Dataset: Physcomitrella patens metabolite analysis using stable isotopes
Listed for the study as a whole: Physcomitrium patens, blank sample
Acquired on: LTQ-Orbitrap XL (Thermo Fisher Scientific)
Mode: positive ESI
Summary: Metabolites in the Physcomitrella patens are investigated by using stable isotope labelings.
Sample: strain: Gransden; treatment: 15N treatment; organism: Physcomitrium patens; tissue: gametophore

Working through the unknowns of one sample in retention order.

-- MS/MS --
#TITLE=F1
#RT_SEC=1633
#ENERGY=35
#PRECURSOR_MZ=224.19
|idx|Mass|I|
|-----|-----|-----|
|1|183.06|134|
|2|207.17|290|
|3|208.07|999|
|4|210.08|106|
Ion formula probably C10H26NO4+. This ion alone may not settle the call.

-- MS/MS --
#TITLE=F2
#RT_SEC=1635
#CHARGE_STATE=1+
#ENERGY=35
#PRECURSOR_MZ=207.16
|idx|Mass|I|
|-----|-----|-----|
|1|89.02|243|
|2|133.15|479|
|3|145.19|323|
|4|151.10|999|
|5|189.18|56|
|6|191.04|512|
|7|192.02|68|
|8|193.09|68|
Ion formula probably C10H23O4+. This scan alone may not settle the call.

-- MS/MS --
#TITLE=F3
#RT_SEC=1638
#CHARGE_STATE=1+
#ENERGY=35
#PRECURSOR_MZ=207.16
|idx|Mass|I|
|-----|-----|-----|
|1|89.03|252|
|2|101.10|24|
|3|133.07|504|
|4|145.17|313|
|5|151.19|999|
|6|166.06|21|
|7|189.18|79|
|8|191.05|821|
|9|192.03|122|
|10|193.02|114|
Ion formula probably C10H23O4+. This scan alone may not settle the call.

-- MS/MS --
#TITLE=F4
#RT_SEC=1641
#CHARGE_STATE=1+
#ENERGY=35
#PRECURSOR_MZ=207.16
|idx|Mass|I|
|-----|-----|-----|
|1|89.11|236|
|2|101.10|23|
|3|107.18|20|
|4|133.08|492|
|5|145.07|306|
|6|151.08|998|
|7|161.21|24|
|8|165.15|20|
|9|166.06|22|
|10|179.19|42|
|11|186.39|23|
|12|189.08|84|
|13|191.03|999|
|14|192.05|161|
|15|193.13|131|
Ion formula probably C10H23O4+. This scan alone may not settle the call.

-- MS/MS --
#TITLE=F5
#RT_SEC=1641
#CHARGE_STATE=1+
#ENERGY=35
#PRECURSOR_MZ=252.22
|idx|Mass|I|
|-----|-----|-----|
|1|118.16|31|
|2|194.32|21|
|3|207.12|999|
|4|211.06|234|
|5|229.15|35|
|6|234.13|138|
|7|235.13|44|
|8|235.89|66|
Ion formula probably C12H30NO4+. The call may need more than this one scan.

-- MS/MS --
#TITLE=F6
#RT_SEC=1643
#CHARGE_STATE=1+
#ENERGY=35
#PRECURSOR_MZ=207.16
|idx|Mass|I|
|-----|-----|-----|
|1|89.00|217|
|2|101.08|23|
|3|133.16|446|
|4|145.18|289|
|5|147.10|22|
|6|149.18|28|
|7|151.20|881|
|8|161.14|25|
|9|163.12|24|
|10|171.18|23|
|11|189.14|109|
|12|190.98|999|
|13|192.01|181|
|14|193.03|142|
Ion formula probably C10H23O4+. This scan alone may not settle the call.

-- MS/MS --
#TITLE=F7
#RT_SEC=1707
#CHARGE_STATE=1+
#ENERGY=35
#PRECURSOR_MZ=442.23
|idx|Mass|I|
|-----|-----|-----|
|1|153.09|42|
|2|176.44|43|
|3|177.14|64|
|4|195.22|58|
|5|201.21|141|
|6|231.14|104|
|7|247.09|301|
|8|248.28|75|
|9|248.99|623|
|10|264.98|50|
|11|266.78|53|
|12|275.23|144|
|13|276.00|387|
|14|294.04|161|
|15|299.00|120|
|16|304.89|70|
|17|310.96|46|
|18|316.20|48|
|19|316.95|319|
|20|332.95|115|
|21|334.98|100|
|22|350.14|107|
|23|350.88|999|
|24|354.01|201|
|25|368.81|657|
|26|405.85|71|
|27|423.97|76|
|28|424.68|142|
Ion formula probably C19H32N5O7+. The call may need more than this one scan.

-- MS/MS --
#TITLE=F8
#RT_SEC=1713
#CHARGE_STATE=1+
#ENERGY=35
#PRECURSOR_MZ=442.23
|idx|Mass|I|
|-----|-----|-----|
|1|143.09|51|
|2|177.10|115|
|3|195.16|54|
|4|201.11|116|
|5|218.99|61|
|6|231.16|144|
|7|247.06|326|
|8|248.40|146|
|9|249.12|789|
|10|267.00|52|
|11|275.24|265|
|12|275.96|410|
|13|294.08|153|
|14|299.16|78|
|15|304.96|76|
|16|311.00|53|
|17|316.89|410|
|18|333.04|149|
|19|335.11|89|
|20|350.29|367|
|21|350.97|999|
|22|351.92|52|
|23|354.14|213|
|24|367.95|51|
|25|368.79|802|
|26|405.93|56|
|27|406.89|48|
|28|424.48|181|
Ion formula probably C19H32N5O7+. The call may need more than this one scan.

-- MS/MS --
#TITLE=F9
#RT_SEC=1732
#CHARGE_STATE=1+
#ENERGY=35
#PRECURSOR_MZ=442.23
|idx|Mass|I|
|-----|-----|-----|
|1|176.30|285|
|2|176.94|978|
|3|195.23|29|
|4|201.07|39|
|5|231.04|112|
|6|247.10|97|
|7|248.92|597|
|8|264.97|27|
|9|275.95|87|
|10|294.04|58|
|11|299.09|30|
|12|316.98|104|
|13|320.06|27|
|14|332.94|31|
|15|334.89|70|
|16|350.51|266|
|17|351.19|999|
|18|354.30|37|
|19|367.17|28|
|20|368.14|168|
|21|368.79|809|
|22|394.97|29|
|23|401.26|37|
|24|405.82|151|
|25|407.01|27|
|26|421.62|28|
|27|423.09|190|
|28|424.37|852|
Ion formula probably C19H32N5O7+. The call may need more than this one scan.

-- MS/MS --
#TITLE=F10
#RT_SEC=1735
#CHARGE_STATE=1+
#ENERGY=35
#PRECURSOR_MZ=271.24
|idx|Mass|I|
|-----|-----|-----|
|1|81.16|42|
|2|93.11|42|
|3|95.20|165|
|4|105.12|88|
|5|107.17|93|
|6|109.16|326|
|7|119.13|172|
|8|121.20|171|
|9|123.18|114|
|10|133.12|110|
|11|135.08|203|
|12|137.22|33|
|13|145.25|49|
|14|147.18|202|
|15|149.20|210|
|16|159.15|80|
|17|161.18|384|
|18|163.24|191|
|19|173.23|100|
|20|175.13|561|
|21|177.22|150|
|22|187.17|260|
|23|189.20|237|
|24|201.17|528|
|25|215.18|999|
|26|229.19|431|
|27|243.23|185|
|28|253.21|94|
Ion formula probably C20H31+. The call may need more than this one scan.

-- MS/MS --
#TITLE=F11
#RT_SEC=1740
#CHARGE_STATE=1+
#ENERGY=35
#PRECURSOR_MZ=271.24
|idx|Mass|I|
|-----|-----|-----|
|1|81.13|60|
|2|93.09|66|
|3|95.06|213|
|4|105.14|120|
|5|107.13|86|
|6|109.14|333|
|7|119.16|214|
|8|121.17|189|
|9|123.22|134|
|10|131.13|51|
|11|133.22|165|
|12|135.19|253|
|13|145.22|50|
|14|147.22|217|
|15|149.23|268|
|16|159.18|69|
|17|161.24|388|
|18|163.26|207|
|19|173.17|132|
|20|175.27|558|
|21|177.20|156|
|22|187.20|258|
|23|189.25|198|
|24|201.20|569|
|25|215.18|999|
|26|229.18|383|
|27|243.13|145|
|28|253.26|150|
Ion formula probably C20H31+. The call may need more than this one scan.

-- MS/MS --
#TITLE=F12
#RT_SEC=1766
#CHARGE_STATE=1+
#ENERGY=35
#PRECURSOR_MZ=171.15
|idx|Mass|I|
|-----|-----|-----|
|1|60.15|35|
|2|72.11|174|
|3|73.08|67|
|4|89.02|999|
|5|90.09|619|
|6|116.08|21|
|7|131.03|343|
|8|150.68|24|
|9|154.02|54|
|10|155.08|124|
Ion formula probably C9H19N2O+. The call may need more than this one scan.

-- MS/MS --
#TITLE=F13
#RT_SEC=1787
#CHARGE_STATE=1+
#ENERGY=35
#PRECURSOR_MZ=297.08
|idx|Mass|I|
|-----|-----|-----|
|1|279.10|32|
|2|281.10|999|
Likely siloxane background ion. This scan alone may not settle the call. Estimated probability 0.93.

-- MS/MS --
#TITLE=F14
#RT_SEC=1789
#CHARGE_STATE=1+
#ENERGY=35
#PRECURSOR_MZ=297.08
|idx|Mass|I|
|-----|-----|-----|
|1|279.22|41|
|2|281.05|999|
Likely siloxane background ion. This scan alone may not settle the call. Estimated probability 0.93.

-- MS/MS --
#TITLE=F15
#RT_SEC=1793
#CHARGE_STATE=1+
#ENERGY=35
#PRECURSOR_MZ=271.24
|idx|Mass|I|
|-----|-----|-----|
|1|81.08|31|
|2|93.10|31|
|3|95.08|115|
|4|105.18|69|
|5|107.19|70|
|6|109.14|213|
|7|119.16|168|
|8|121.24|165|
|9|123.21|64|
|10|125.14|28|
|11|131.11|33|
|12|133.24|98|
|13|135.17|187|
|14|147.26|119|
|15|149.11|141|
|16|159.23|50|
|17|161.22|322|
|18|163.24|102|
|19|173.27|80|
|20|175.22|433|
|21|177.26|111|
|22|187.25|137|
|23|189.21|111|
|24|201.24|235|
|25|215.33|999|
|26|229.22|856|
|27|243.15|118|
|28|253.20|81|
Ion formula probably C20H31+. The call may need more than this one scan.

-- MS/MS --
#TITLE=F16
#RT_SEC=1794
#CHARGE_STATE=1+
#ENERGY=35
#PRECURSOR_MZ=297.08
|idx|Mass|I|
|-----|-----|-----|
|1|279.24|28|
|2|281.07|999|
Likely siloxane background ion. This scan alone may not settle the call. Estimated probability 0.93.

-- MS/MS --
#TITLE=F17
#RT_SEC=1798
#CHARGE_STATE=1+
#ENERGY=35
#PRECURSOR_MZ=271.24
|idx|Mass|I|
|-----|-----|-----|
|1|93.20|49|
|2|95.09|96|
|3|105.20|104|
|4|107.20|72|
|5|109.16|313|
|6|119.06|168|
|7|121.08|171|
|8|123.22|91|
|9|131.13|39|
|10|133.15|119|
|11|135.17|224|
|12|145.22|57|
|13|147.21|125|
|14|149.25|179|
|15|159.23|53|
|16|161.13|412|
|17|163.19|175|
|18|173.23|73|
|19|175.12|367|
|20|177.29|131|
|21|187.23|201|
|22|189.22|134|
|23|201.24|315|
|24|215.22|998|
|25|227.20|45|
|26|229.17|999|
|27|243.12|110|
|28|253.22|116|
Ion formula probably C20H31+. The call may need more than this one scan.

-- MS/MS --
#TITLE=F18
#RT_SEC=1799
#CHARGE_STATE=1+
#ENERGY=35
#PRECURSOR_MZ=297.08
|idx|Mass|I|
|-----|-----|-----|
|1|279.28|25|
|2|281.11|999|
Likely siloxane background ion. This scan alone may not settle the call. Estimated probability 0.93.

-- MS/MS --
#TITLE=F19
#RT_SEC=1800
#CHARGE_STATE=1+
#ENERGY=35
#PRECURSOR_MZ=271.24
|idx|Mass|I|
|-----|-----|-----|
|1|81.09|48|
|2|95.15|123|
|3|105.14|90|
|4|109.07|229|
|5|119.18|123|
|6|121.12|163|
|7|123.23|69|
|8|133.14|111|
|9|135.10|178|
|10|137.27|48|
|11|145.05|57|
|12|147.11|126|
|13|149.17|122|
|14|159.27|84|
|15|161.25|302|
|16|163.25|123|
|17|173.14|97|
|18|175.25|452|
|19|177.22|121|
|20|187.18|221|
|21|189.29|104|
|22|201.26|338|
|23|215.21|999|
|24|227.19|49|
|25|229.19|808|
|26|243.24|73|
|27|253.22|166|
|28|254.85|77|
Ion formula probably C20H31+. The call may need more than this one scan.
